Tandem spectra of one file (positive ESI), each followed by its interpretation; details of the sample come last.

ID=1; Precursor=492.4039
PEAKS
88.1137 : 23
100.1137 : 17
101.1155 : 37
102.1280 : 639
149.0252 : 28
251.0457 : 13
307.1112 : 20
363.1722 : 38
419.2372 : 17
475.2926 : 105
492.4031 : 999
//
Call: Tentative composition C30H54NO4+. This spectrum alone may not be enough to confirm it. (p = 0.76). RT = 7.4 min

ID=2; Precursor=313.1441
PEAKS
91.0546 : 400 C7H7+
149.0229 : 999 C8H5O3+ loss of C11H16O
205.0807 : 270
313.1462 : 483 precursor
//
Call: [M+H]+ of C19H20O4; probably Benzyl butyl phthalate, CCCCOC(=O)c1ccccc1C(=O)OCc1ccccc1 or a near isomer. Likely class: Benzene and substituted derivatives. (p = 0.81). RT = 18.3 min.
Candidates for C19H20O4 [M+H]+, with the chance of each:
  Benzyl butyl phthalate, CCCCOC(=O)c1ccccc1C(=O)OCc1ccccc1 0.45
  none of these 0.55

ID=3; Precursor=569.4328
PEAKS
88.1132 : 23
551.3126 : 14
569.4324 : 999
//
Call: The ion is C35H62KO3+. This ion alone may not settle the call. RT = 8.2 min

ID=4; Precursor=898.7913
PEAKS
261.2222 : 10
263.2335 : 12
339.2873 : 8
551.4864 : 7
551.5101 : 16
557.4454 : 14
593.8373 : 46
593.8648 : 15
594.8417 : 30
595.8476 : 22
595.8735 : 22
597.4990 : 15
599.5080 : 158 C39H67O4+
601.5228 : 279 C39H69O4+
601.5735 : 19 C37H77O5+
603.5206 : 7
603.5496 : 17
611.8623 : 38
625.5311 : 15
791.5804 : 13
881.5442 : 9
881.7214 : 9
881.7626 : 72 C57H101O6+ loss of NH3
881.7886 : 20
898.7812 : 999 precursor
//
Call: Likely formula C57H100O6 ([M+NH4]+, ion C57H104NO6+). Likely class: Glycerolipids. This scan alone may not settle the call. (p = 0.85). RT = 10.3 min

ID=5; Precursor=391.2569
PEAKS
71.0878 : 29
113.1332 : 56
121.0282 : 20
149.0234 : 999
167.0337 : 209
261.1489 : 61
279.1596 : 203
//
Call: Small ions: 113.1332 C8H17+. Candidate ion formulas, none certain: C22H35N2O4+ 0.21. RT = 15.9 min

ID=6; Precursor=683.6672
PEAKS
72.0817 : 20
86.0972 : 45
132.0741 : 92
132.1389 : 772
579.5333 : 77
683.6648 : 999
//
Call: Small ions: 132.1389 C7H18NO+, 86.0972 C5H12N+. Candidate ion formulas, none certain: C42H87N2O4+ 0.26. RT = 7.1 min

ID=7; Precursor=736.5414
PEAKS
74.0973 : 109 C4H12N+
641.2975 : 78
663.4413 : 53
663.4584 : 60 C47H60NaO+ loss of C4H11N
736.5386 : 999 precursor
//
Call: Tentative composition C51H71NNaO+. (p = 0.68). RT = 7.7 min

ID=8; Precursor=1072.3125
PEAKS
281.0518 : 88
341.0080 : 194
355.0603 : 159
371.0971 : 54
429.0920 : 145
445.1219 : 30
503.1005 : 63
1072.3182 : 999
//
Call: Reads as siloxane background ion. This scan alone may not settle the call. (p = 0.92). RT = 7.7 min

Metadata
Source: Rattus norvegicus
Study design: Rats selectively bred for low (LCR) or high (HCR) running capacity were sampled at rest or after 10 minutes of exercise. Mitochondria isolated from gastrocnemius muscle were profiled by lipidomics-style LC-MS. The design compares exercise versus rest and the two lines.
Material: lipid standards
Method: positive mode
Run type: standard
Dataset: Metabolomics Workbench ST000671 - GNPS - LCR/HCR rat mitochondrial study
